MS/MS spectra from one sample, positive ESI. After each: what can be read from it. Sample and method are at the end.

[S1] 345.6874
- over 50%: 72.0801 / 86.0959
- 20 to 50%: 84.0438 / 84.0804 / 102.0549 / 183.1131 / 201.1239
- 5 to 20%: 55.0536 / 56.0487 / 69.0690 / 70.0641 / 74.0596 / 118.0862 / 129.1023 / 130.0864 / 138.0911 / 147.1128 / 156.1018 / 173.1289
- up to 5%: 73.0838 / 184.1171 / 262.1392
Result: Small ions: 130.0864 C6H12NO2+, 129.1023 C6H13N2O+, 118.0862 C5H12NO2+, 102.0549 C4H8NO2+, 86.0959 C5H12N+, 84.0804 C5H10N+, 74.0596 C3H8NO+, 55.0536 C4H7+. Possible markers: 86.0959 (leucine or isoleucine immonium), 84.0804 (lysine or pipecolate immonium). Formula: undetermined. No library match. RT 6.1 min.

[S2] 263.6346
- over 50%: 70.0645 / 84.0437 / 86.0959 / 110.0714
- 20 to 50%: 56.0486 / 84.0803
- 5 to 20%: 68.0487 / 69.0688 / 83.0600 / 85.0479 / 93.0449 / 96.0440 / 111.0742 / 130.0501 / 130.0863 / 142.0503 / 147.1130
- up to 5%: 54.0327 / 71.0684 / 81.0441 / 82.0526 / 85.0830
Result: Formula: undetermined. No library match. RT 6.1 min.

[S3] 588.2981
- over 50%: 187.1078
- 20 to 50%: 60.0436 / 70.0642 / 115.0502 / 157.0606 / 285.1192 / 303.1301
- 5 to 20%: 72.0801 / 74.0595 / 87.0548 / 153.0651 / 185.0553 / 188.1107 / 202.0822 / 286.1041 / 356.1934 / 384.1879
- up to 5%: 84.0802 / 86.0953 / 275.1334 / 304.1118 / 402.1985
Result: Tentative composition C24H42N7O10+. RT 6.1 min.
Annotated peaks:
60.0436 = C2H6NO+
70.0642 = C4H8N+
72.0801 = C4H10N+
74.0595 = C3H8NO+
84.0802 = C5H10N+
87.0548 = C3H7N2O+
115.0502 = C4H7N2O2+
157.0606 = C6H9N2O3+
185.0553 = C7H9N2O4+
187.1078 = C8H15N2O3+
202.0822 = C7H12N3O4+
402.1985 = C16H28N5O7+

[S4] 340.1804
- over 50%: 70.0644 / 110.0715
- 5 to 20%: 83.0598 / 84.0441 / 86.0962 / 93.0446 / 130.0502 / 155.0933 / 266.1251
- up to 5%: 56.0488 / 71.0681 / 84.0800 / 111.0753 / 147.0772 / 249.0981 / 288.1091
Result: Small ions: 130.0502 C5H8NO3+, 110.0715 C5H8N3+, 93.0446 C5H5N2+, 86.0962 C5H12N+, 84.0441 C4H6NO+. Possible markers: 110.0715 (histidine immonium), 86.0962 (leucine or isoleucine immonium). Formula: undetermined. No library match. RT 6.1 min.

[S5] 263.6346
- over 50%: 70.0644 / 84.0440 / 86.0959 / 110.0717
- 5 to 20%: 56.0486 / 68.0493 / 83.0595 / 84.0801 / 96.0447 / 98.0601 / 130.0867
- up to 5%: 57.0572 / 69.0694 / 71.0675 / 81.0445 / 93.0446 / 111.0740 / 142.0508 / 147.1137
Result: Formula: undetermined. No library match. RT 6.1 min.

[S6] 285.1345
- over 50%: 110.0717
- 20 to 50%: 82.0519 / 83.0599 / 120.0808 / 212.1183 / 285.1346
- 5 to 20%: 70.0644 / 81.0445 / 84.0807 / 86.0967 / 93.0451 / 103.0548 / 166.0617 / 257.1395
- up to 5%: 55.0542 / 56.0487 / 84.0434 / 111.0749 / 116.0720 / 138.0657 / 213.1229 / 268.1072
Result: [M+H]+ of C15H16N4O2; a weak lead is CYCLO(-HIS-PHE), O=C1NC(Cc2cnc[nH]2)C(=O)NC1Cc1ccccc1 or something close to it. Class: Carboxylic acids and derivatives. RT 6.1 min.
Ranked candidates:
CYCLO(-HIS-PHE), O=C1NC(Cc2cnc[nH]2)C(=O)NC1Cc1ccccc1 as [M+H]+: 65%
Phe-his, NC(Cc1ccccc1)C(=O)NC(Cc1cnc[nH]1)C(=O)O as [M+H-H2O]+: 5%
not listed: 30%
Annotated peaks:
56.0487 = C3H6N+
70.0644 = C4H8N+
81.0445 = C4H5N2+
83.0599 = C4H7N2+
84.0807 = C5H10N+
86.0967 = C5H12N+
93.0451 = C5H5N2+
103.0548 = C8H7+
110.0717 = C5H8N3+
120.0808 = C8H10N+
138.0657 = C6H8N3O+
166.0617 = C7H8N3O2+
212.1183 = C13H14N3+ (loss of C2H3NO2)
257.1395 = C14H17N4O+ (loss of CO)
285.1346 = C15H17N4O2+ precursor

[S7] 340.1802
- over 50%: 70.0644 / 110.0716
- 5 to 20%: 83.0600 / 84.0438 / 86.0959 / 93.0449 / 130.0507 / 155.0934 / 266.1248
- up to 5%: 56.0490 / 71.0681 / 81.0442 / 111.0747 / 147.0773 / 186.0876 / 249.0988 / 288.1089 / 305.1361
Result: Small ions: 130.0507 C5H8NO3+, 110.0716 C5H8N3+, 93.0449 C5H5N2+, 86.0959 C5H12N+, 84.0438 C4H6NO+, 83.0600 C4H7N2+. Possible markers: 110.0716 (histidine immonium). Formula: undetermined. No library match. RT 6.1 min.

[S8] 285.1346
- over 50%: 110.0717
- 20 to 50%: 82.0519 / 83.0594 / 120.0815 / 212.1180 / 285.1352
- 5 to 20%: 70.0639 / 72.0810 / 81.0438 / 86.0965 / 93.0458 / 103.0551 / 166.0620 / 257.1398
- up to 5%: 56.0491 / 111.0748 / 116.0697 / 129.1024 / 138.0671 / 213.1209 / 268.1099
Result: [M+H]+ of C15H16N4O2; a weak lead is CYCLO(-HIS-PHE), O=C1NC(Cc2cnc[nH]2)C(=O)NC1Cc1ccccc1 or something close to it. RT 6.1 min.
Ranked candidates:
CYCLO(-HIS-PHE), O=C1NC(Cc2cnc[nH]2)C(=O)NC1Cc1ccccc1 as [M+H]+: 69%
Phe-his, NC(Cc1ccccc1)C(=O)NC(Cc1cnc[nH]1)C(=O)O as [M+H-H2O]+: 9%
not listed: 22%
Annotated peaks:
72.0810 = C4H10N+
86.0965 = C5H12N+
93.0458 = C5H5N2+
103.0551 = C8H7+
110.0717 = C5H8N3+
120.0815 = C8H10N+
138.0671 = C6H8N3O+
166.0620 = C7H8N3O2+
212.1180 = C13H14N3+ (loss of C2H3NO2)
257.1398 = C14H17N4O+ (loss of CO)
285.1352 = C15H17N4O2+ precursor

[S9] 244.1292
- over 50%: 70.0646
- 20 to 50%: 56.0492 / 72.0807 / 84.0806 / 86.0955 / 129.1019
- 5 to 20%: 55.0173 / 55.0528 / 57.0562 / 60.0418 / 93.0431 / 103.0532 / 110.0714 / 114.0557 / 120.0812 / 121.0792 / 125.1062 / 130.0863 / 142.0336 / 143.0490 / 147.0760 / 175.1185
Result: [M+H]+ of C10H17N3O4; probably Pro-Gln, NC(=O)CCC(NC(=O)C1CCCN1)C(=O)O or a near isomer. RT 6.1 min.
Ranked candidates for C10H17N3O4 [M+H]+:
Pro-Gln, NC(=O)CCC(NC(=O)C1CCCN1)C(=O)O: 29%
not listed: 71%
Annotated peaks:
55.0173 = C3H3O+
56.0492 = C3H6N+
70.0646 = C4H8N+
72.0807 = C4H10N+
84.0806 = C5H10N+
110.0714 = C5H8N3+
114.0557 = C5H8NO2+
120.0812 = C8H10N+
129.1019 = C6H13N2O+
130.0863 = C6H12NO2+
147.0760 = C5H11N2O3+ (loss of C5H7NO)

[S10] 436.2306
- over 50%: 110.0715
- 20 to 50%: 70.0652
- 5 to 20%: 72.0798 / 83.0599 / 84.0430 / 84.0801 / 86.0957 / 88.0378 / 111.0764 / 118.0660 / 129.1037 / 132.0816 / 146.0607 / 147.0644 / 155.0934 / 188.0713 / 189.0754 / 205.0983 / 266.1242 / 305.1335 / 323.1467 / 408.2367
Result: Tentative composition C19H30N7O5+. A better scan would help confirm this. RT 6.1 min.
Annotated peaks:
70.0652 = C4H8N+
83.0599 = C4H7N2+
84.0801 = C5H10N+
86.0957 = C5H12N+
110.0715 = C5H8N3+
118.0660 = C8H8N+
132.0816 = C9H10N+
146.0607 = C9H8NO+
155.0934 = C6H11N4O+
188.0713 = C11H10NO2+
205.0983 = C11H13N2O2+
266.1242 = C11H16N5O3+
323.1467 = C13H19N6O4+
408.2367 = C18H30N7O4+ (loss of CO)

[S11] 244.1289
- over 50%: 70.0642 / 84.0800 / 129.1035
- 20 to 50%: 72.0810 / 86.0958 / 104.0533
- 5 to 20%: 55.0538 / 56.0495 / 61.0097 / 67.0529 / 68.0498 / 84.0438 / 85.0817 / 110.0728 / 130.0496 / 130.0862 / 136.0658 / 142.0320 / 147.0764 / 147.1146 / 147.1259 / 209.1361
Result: Ion formula C10H18N3O4+; adduct and structure open. A better scan would help confirm this. RT 6.1 min.

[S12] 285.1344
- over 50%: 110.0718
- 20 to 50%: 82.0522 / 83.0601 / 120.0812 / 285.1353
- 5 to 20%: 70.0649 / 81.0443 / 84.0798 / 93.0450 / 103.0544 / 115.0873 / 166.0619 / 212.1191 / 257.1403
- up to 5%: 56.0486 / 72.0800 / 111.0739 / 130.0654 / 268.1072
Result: [M+H]+ of C15H16N4O2; a weak lead is CYCLO(-HIS-PHE), O=C1NC(Cc2cnc[nH]2)C(=O)NC1Cc1ccccc1 or something close to it. RT 6.1 min.
Ranked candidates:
CYCLO(-HIS-PHE), O=C1NC(Cc2cnc[nH]2)C(=O)NC1Cc1ccccc1 as [M+H]+: 65%
Phe-his, NC(Cc1ccccc1)C(=O)NC(Cc1cnc[nH]1)C(=O)O as [M+H-H2O]+: 5%
not listed: 30%
Annotated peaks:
70.0649 = C4H8N+
72.0800 = C4H10N+
81.0443 = C4H5N2+
83.0601 = C4H7N2+
93.0450 = C5H5N2+
103.0544 = C8H7+
110.0718 = C5H8N3+
115.0873 = C5H11N2O+
120.0812 = C8H10N+
130.0654 = C9H8N+
166.0619 = C7H8N3O2+
212.1191 = C13H14N3+ (loss of C2H3NO2)
257.1403 = C14H17N4O+ (loss of CO)
285.1353 = C15H17N4O2+ precursor

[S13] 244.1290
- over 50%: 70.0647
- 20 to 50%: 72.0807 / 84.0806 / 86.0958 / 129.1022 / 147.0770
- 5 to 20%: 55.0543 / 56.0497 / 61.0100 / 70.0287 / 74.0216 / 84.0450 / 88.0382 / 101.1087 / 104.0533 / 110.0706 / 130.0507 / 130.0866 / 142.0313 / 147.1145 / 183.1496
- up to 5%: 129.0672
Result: [M+H]+ of C10H17N3O4; probably Pro-Gln, NC(=O)CCC(NC(=O)C1CCCN1)C(=O)O or a near isomer. RT 6.1 min.
Ranked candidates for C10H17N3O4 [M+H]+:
Pro-Gln, NC(=O)CCC(NC(=O)C1CCCN1)C(=O)O: 30%
not listed: 70%
Annotated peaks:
55.0543 = C4H7+
56.0497 = C3H6N+
70.0287 = C3H4NO+
70.0647 = C4H8N+
72.0807 = C4H10N+
84.0450 = C4H6NO+
84.0806 = C5H10N+
86.0958 = C5H12N+
110.0706 = C5H8N3+
129.1022 = C6H13N2O+
130.0507 = C5H8NO3+
130.0866 = C6H12NO2+
147.0770 = C5H11N2O3+ (loss of C5H7NO)

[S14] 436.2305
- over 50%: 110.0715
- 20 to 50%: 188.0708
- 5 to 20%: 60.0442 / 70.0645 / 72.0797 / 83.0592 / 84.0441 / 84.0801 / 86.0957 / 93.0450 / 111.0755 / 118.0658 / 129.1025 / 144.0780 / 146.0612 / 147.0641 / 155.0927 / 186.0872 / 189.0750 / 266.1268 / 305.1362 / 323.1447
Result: Tentative composition C19H30N7O5+. A better scan would help confirm this. RT 6.1 min.
Annotated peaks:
60.0442 = C2H6NO+
70.0645 = C4H8N+
84.0441 = C4H6NO+
84.0801 = C5H10N+
86.0957 = C5H12N+
93.0450 = C5H5N2+
110.0715 = C5H8N3+
118.0658 = C8H8N+
129.1025 = C6H13N2O+
146.0612 = C9H8NO+
155.0927 = C6H11N4O+
186.0872 = C7H12N3O3+
188.0708 = C11H10NO2+
305.1362 = C13H17N6O3+

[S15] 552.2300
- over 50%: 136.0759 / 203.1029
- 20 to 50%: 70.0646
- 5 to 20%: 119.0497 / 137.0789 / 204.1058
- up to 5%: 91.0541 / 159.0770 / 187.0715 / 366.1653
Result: [M+H]+ of C24H33N5O10; a weak lead is CC(NC(=O)C(N)CC(=O)O)C(=O)NC(Cc1ccc(O)cc1)C(=O)N1CCCC1C(=O)NC(CO)C(=O)O or something close to it. RT 6.1 min.
Ranked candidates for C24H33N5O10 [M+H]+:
CC(NC(=O)C(N)CC(=O)O)C(=O)NC(Cc1ccc(O)cc1)C(=O)N1CCCC1C(=O)NC(CO)C(=O)O: 24%
NCC(=O)NC(CCC(=O)O)C(=O)NC(Cc1ccc(O)cc1)C(=O)N1CCCC1C(=O)NC(CO)C(=O)O (in silico): 3%
not listed: 73%
Annotated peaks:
70.0646 = C4H8N+
91.0541 = C7H7+
119.0497 = C8H7O+
136.0759 = C8H10NO+
159.0770 = C6H11N2O3+
187.0715 = C7H11N2O4+
203.1029 = C8H15N2O4+

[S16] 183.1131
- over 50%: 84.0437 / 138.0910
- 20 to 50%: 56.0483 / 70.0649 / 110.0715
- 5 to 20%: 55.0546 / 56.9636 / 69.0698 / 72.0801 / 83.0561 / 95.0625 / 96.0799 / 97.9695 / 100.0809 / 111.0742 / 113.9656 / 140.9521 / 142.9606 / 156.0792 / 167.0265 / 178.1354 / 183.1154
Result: Ion formula C9H15N2O2+; adduct and structure open. A better scan would help confirm this. RT 6.1 min.
Annotated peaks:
55.0546 = C4H7+
69.0698 = C5H9+
70.0649 = C4H8N+
72.0801 = C4H10N+
84.0437 = C4H6NO+ (loss of C5H9NO)
138.0910 = C8H12NO+ (loss of CH3NO)

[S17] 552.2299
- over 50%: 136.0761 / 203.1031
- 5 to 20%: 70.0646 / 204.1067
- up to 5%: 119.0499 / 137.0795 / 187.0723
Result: [M+H]+ of C24H33N5O10; a weak lead is CC(NC(=O)C(N)CC(=O)O)C(=O)NC(Cc1ccc(O)cc1)C(=O)N1CCCC1C(=O)NC(CO)C(=O)O or something close to it. RT 6.1 min.
Ranked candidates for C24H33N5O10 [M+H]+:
CC(NC(=O)C(N)CC(=O)O)C(=O)NC(Cc1ccc(O)cc1)C(=O)N1CCCC1C(=O)NC(CO)C(=O)O: 24%
NCC(=O)NC(CCC(=O)O)C(=O)NC(Cc1ccc(O)cc1)C(=O)N1CCCC1C(=O)NC(CO)C(=O)O (in silico): 3%
not listed: 73%
Annotated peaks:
70.0646 = C4H8N+
119.0499 = C8H7O+
136.0761 = C8H10NO+
187.0723 = C7H11N2O4+
203.1031 = C8H15N2O4+

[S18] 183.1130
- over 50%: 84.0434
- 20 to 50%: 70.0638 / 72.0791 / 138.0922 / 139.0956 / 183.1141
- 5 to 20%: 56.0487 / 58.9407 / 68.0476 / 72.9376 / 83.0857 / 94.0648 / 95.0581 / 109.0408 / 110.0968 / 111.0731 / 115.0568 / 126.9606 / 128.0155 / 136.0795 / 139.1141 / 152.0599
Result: Ion formula C9H15N2O2+; adduct and structure open. A better scan would help confirm this. RT 6.2 min.

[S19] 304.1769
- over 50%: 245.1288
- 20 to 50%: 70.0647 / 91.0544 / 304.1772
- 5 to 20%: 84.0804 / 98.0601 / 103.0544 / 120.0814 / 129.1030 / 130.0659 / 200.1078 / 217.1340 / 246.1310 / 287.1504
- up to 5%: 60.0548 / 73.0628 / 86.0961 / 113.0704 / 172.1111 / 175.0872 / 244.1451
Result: [M+H]+ of C15H21N5O2; a weak lead is N=C(N)NCCCC1NC(=O)C(Cc2ccccc2)NC1=O or something close to it. RT 6.2 min.
Ranked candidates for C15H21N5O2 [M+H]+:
N=C(N)NCCCC1NC(=O)C(Cc2ccccc2)NC1=O: 51%
CC1(CCNC(=N)N)NC(=O)C(Cc2ccccc2)NC1=O (in silico): 3%
not listed: 46%
Annotated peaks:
70.0647 = C4H8N+
84.0804 = C5H10N+
86.0961 = C5H12N+
91.0544 = C7H7+
98.0601 = C5H8NO+
103.0544 = C8H7+
120.0814 = C8H10N+
129.1030 = C6H13N2O+
130.0659 = C9H8N+
200.1078 = C13H14NO+
217.1340 = C13H17N2O+ (loss of C2H5N3O)
244.1451 = C14H18N3O+ (loss of CH4N2O)
245.1288 = C14H17N2O2+ (loss of CH5N3)
287.1504 = C15H19N4O2+ (loss of NH3)
304.1772 = C15H22N5O2+ precursor

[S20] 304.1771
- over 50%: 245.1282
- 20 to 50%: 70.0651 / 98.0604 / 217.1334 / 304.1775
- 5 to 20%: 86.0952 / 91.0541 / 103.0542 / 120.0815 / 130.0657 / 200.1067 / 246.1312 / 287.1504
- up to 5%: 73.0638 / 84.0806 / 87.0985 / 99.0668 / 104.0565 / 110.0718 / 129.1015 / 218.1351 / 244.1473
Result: [M+H]+ of C15H21N5O2; probably N=C(N)NCCCC1NC(=O)C(Cc2ccccc2)NC1=O or a near isomer. RT 6.2 min.
Ranked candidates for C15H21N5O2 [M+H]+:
N=C(N)NCCCC1NC(=O)C(Cc2ccccc2)NC1=O: 73%
not listed: 27%
Annotated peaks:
70.0651 = C4H8N+
91.0541 = C7H7+
98.0604 = C5H8NO+
103.0542 = C8H7+
120.0815 = C8H10N+
130.0657 = C9H8N+
200.1067 = C13H14NO+
217.1334 = C13H17N2O+ (loss of C2H5N3O)
245.1282 = C14H17N2O2+ (loss of CH5N3)
287.1504 = C15H19N4O2+ (loss of NH3)
304.1775 = C15H22N5O2+ precursor

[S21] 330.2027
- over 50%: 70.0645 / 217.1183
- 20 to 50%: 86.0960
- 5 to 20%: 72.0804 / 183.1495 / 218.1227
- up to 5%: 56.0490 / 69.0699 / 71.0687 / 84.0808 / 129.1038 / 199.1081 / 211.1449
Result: [M+H]+ of C15H27N3O5; a weak lead is Ile-Pro-Thr, CCC(C)C(N)C(=O)N1CCCC1C(=O)NC(C(=O)O)C(C)O or something close to it. RT 6.2 min.
Ranked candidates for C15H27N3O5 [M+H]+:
Ile-Pro-Thr, CCC(C)C(N)C(=O)N1CCCC1C(=O)NC(C(=O)O)C(C)O: 60%
Leu-Pro-Thr, CC(C)CC(N)C(=O)N1CCCC1C(=O)NC(C(=O)O)C(C)O: 12%
not listed: 28%
Annotated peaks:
69.0699 = C5H9+
70.0645 = C4H8N+
72.0804 = C4H10N+
84.0808 = C5H10N+
86.0960 = C5H12N+
183.1495 = C10H19N2O+
199.1081 = C9H15N2O3+
217.1183 = C9H17N2O4+

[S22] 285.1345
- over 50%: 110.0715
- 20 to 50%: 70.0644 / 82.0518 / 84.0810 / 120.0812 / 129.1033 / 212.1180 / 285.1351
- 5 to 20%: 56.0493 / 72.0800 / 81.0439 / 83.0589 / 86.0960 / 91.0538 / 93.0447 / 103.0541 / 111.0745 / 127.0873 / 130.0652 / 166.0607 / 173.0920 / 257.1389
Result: [M+H]+ of C15H16N4O2; a weak lead is CYCLO(-HIS-PHE), O=C1NC(Cc2cnc[nH]2)C(=O)NC1Cc1ccccc1 or something close to it. RT 6.2 min.
Ranked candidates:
CYCLO(-HIS-PHE), O=C1NC(Cc2cnc[nH]2)C(=O)NC1Cc1ccccc1 as [M+H]+: 64%
Phe-his, NC(Cc1ccccc1)C(=O)NC(Cc1cnc[nH]1)C(=O)O as [M+H-H2O]+: 5%
not listed: 31%
Annotated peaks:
56.0493 = C3H6N+
70.0644 = C4H8N+
72.0800 = C4H10N+
81.0439 = C4H5N2+
84.0810 = C5H10N+
86.0960 = C5H12N+
91.0538 = C7H7+
93.0447 = C5H5N2+
103.0541 = C8H7+
110.0715 = C5H8N3+
120.0812 = C8H10N+
127.0873 = C6H11N2O+
130.0652 = C9H8N+
166.0607 = C7H8N3O2+
212.1180 = C13H14N3+ (loss of C2H3NO2)
257.1389 = C14H17N4O+ (loss of CO)
285.1351 = C15H17N4O2+ precursor

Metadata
Species: Pseudomonas aeruginosa
Acquired on: timsTOF Pro
Method: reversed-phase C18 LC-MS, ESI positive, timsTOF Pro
Strain: isolate ZG302383
Time: grown to OD600 about 2
Extract: methanol
Medium: LB medium
Material: bacterial cell pellet
Title: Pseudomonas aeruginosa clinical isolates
